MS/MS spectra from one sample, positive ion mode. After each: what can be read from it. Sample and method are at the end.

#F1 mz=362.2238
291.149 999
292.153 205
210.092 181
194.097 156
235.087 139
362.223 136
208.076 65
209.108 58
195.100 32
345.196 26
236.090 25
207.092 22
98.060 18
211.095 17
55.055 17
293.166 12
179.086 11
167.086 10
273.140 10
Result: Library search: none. Ranked ion formulas (unconfirmed): C23H28N3O+ 0.57. Top candidate: [M+H]+ of C23H27N3O. If C23H28N3O+: assigned ions: 291.149 C19H19N2O+, 235.087 C15H11N2O+, 210.092 C14H12NO+, 209.108 C14H13N2+, 208.076 C14H10NO+, 194.097 C14H12N+. Retention 4.5 min.

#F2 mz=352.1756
235.098 999 C14H11N4+
207.092 958 C14H11N2+
190.065 199 C14H8N+
180.081 171 C13H10N+
236.101 160
208.095 156
206.084 115 C14H10N2+•
178.078 50
306.171 43 C18H20N5+ (CH2O2 lost)
153.070 38
352.177 37 C19H22N5O2+ precursor
192.069 32
181.085 24
191.069 22
195.092 16
205.077 12
196.076 11
191.075 10
140.050 10
Result: [M+H]+ of C19H21N5O2; best candidate, uncertain: CC(C)C(NCc1ccc(-c2ccccc2-c2nn[nH]n2)cc1)C(=O)O. Likely class: Carboxylic acids and derivatives. Retention 4.5 min.
Possible structures for C19H21N5O2 [M+H]+ (probability): CC(C)C(NCc1ccc(-c2ccccc2-c2nn[nH]n2)cc1)C(=O)O: 0.60; none of these: 0.40

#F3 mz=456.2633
69.070 999 C5H9+
111.117 398 C8H15+
165.091 315 C10H13O2+
89.060 187 C4H9O2+
300.148 173 C11H26NO6S+
198.991 167 C4H7O7S+
71.086 166 C5H11+
133.086 139 C6H13O3+
57.070 96 C4H9+
55.055 81 C4H7+
121.101 69 C9H13+
406.403 66
180.981 64 C4H5O6S+
163.148 64 C12H19+
366.418 63
109.101 60 C8H13+
328.949 60
159.177 58
414.268 57
410.123 54
284.966 50
228.244 49
87.904 47
82.073 43
54.991 41
Result: C20H42NO8S+; most likely C20H38O8S as [M+NH4]+. No structure assigned. Likely class: Fatty Acyls. A better scan would help confirm this. Retention 4.7 min.

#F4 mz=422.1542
270.140 999 C16H17FN3+
422.154 877 C20H25FN3O4S+ precursor
271.144 209
284.156 135 C17H19FN3+
344.177 90 C19H23FN3O2+ (CH2O2S lost)
256.125 60 C15H15FN3+
342.161 53 C19H21FN3O2+ (CH4O2S lost)
242.109 37
149.096 36
282.140 27
343.168 24
201.083 23
255.116 20
285.159 19
97.065 19
257.131 19
345.180 18
191.107 18
95.085 16
183.042 14
83.086 14
155.010 14
328.146 14
283.146 13
229.741 13
91.890 12
91.888 12
193.875 12
Result: [M+H]+ of C20H24FN3O4S; a weak lead is CC(C)c1nc(N(C)S(C)(=O)=O)nc(-c2ccc(F)cc2)c1C=CC1OCCO1 or something close to it. Retention 5.0 min.

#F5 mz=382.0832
382.083 999 C17H15F3N3O2S+ precursor
362.077 183 C17H14F2N3O2S+ (HF lost)
303.110 91 C17H14F3N2+ (HNO2S lost)
133.086 65
89.060 59
302.103 43 C17H13F3N2+•
332.076 40 C17H11F3N2O2+•
91.889 30
279.987 30
71.086 29 C5H11+
283.104 29 C17H13F2N2+ (H2FNO2S lost)
117.070 28 C9H9+
269.138 26
71.934 25
279.724 25
279.740 24
64.024 23
301.093 23
222.897 22
81.070 22 C6H9+
85.090 22
75.999 22 C2F2N+
199.060 21
93.894 21
88.968 21
85.971 20
103.946 20
57.016 19
Result: [M+H]+ of C17H14F3N3O2S; best candidate, uncertain: celecoxib, Cc1ccc(-c2cc(C(F)(F)F)nn2-c2ccc(S(N)(=O)=O)cc2)cc1. Retention 5.1 min.
Possible structures for C17H14F3N3O2S [M+H]+ (probability): celecoxib, Cc1ccc(-c2cc(C(F)(F)F)nn2-c2ccc(S(N)(=O)=O)cc2)cc1: 0.56; Cc1cccc(-c2cc(C(F)(F)F)nn2-c2ccc(S(N)(=O)=O)cc2)c1: 0.06; none of these: 0.38

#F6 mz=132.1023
86.097 999 C5H12N+ (CH2O2 lost)
88.004 210
72.081 169 C4H10N+ (C2H4O2 lost)
115.123 83
89.002 82
97.010 78
88.024 64
115.964 64
87.100 63
98.007 56
132.102 53 C6H14NO2+ precursor
69.070 46 C5H9+ (CH5NO2 lost)
88.076 32
122.020 31
117.960 28
62.930 27
98.097 21
121.966 19
87.044 19
79.018 19
99.003 18
86.060 17
116.972 16
99.006 16
100.014 14
105.070 14
106.015 12
60.045 12
Result: [M+H]+ of C6H13NO2; a weak lead is Leucine, CC(C)CC(N)C(=O)O or something close to it. Retention 5.1 min.
Possible structures for C6H13NO2 [M+H]+ (probability): Leucine, CC(C)CC(N)C(=O)O: 0.67; Isoleucine, CCC(C)C(N)C(=O)O: 0.05; none of these: 0.28

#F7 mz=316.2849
106.086 999 C4H12NO2+
88.076 427 C4H10NO+
255.232 178 C16H31O2+ (C2H7NO lost)
316.285 167 C18H38NO3+ precursor
70.065 71 C4H8N+
107.090 48
90.977 41
95.086 33
298.276 32
89.079 28
81.070 27
57.070 27
256.235 26
97.065 21
109.101 20
69.070 20
67.055 19
155.055 19
73.065 18
139.826 17
138.904 17
96.089 17
69.930 16
59.954 15
63.013 15
Result: Likely N,N-bis(2-hydroxyethyl)tetradecanamide, CCCCCCCCCCCCCC(=O)N(CCO)CCO or a close isomer (C18H37NO3, [M+H]+). Retention 5.4 min.
Possible structures for C18H37NO3 [M+H]+ (probability): N,N-bis(2-hydroxyethyl)tetradecanamide, CCCCCCCCCCCCCC(=O)N(CCO)CCO: 0.72; none of these: 0.28

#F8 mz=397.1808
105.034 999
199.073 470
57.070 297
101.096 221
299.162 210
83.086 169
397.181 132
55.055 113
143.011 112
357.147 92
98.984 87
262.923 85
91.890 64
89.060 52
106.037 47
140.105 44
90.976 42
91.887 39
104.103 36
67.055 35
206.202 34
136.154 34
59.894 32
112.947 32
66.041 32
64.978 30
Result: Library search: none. Ranked ion formulas (unconfirmed): C22H30NaO3S+ 0.15. Small ions: 101.096 C6H13O+, 89.060 C4H9O2+, 83.086 C6H11+, 57.070 C4H9+, 55.055 C4H7+. Retention 5.6 min.

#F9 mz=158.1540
158.154 999 C9H20NO+ precursor
72.081 403 C4H10N+ (C5H10O lost)
102.091 392 C5H12NO+ (C4H8 lost)
98.097 287 C6H12N+ (C3H8O lost)
90.977 242
112.112 188 C7H14N+ (C2H6O lost)
70.065 131 C4H8N+ (C5H12O lost)
57.070 122 C4H9+
114.092 110 C6H12NO+ (C3H8 lost)
141.139 105
128.951 90
55.935 87
95.085 78 C7H11+ (C2H9NO lost)
91.889 72
64.978 72
115.123 68
146.962 64
86.096 64 C5H12N+ (C4H8O lost)
112.076 64
117.960 62
135.946 54
74.024 51
100.112 49 C6H14N+ (C3H6O lost)
125.003 49
73.084 46
97.065 45
102.055 45
100.076 43 C5H10NO+ (C4H10 lost)
Result: C9H20NO+; most likely C9H19NO as [M+H]+. No structure assigned. Retention 5.9 min.
Possible structures for C9H19NO [M+H]+ (probability): N-(2-methylpropyl)pentanamide, CCCCC(=O)NCC(C)C: 0.11; 3-methyl-N-(2-methylpropyl)butanamide, CC(C)CNC(=O)CC(C)C: 0.08; N,N-dibutylformamide, CCCCN(C=O)CCCC: 0.04; none of these: 0.77

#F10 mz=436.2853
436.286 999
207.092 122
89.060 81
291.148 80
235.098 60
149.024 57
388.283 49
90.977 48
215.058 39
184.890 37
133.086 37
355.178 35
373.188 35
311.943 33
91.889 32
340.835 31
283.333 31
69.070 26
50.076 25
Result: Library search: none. Formula: undetermined. Precursor loses CH4S to 388.283. Small ions: 133.086 C6H13O3+, 89.060 C4H9O2+, 69.070 C5H9+. Commonly read as 133.086 (polyethylene glycol unit), 89.060 (polyethylene glycol unit), though other structures fit. Retention 6.1 min.

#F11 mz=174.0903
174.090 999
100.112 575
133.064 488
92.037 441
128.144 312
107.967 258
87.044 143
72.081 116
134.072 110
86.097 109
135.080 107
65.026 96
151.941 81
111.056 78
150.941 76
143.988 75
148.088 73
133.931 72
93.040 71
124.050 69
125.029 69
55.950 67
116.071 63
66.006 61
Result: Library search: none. Formula: undetermined. Small ions: 134.072 C7H8N3+, 100.112 C6H14N+, 86.097 C5H12N+, 72.081 C4H10N+. Commonly read as 86.097 (leucine or isoleucine immonium), though other structures fit. Retention 6.5 min.

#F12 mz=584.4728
89.060 999 C4H9O2+
133.086 617 C6H13O3+
371.228 190 C16H35O9+
177.112 128 C8H17O4+
134.090 41
87.044 39
90.063 38
178.116 28
107.071 27
328.206 23
330.300 23
304.338 22
193.872 22
130.071 22
150.876 21
139.822 21
71.086 20
60.048 19
93.087 18
118.994 18
105.977 17
58.958 16
Result: [M+NH4]+ of C30H62O9; a weak lead is CCCCCCCCCCCCCCOCCOCCOCCOCCOCCOCCOCCOCCO or something close to it. Retention 6.5 min.
Possible structures for C30H62O9 [M+NH4]+ (probability): CCCCCCCCCCCCCCOCCOCCOCCOCCOCCOCCOCCOCCO: 0.59; none of these: 0.41

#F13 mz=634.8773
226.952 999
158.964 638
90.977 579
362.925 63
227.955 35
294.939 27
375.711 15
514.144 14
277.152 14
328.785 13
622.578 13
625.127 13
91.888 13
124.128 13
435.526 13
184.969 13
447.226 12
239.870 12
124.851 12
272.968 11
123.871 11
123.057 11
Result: Reads as inorganic or metal-containing ion. Retention 8.2 min.

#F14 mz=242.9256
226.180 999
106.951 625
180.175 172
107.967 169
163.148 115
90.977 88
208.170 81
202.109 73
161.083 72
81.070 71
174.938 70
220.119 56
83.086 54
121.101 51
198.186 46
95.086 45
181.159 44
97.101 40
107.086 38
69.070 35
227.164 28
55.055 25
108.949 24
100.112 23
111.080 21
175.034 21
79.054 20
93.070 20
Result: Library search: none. Formula: undetermined. Retention 8.2 min.

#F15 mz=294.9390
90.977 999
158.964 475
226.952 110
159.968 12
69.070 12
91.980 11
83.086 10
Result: Reads as inorganic or metal-containing ion. Retention 8.3 min.

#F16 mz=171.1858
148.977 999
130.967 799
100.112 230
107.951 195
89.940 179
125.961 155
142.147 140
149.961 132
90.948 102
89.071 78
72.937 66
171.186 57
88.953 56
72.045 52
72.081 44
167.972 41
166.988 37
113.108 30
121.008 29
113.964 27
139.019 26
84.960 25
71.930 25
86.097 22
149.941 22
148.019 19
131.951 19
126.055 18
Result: Best ion formula, uncertain: C10H23N2+. A better scan would help confirm this. Some main peaks are unassigned, so the spectrum may be mixed. Retention 8.8 min.
